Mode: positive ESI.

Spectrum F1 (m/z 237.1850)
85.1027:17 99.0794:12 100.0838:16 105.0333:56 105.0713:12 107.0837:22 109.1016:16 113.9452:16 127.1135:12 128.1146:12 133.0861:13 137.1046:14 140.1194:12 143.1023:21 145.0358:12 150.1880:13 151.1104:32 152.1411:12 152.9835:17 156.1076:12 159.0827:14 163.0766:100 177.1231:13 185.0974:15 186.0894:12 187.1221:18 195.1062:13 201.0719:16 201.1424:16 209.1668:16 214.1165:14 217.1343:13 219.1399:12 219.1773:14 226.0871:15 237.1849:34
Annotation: Ion formula probably C15H25O2+. Some main peaks are unassigned, so the spectrum may be mixed. Retention time: 289 s.

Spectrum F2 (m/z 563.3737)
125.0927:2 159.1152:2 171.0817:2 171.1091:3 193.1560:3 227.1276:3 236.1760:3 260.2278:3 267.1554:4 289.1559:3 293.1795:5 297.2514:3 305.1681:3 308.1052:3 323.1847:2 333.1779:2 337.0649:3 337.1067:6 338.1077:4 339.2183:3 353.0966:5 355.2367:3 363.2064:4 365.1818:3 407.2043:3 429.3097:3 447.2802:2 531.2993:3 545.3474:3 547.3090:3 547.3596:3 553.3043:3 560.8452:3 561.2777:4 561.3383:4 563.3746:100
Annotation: Ion formula probably C27H56NaO10+. Another ion of the same compound would help confirm this. Retention time: 293 s.

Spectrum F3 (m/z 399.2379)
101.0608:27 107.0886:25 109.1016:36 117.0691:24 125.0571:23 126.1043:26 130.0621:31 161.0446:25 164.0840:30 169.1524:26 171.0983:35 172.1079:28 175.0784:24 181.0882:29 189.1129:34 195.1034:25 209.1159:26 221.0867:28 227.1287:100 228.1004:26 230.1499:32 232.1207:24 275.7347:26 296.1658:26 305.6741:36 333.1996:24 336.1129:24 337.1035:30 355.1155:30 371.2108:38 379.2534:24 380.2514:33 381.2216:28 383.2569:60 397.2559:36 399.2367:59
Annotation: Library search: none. Formula: undetermined. Small ions: 109.1016 C8H13+, 101.0608 C5H9O2+. Retention time: 287 s.

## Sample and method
Sample origin: Homo sapiens
Instrument: maXis (Bruker Daltonics maXis series)
Preparation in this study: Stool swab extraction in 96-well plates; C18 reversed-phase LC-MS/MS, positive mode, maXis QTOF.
Run details: material: human stool
Study: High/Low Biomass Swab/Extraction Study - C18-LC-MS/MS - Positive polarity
Keywords: HighBiomass, LowBiomass
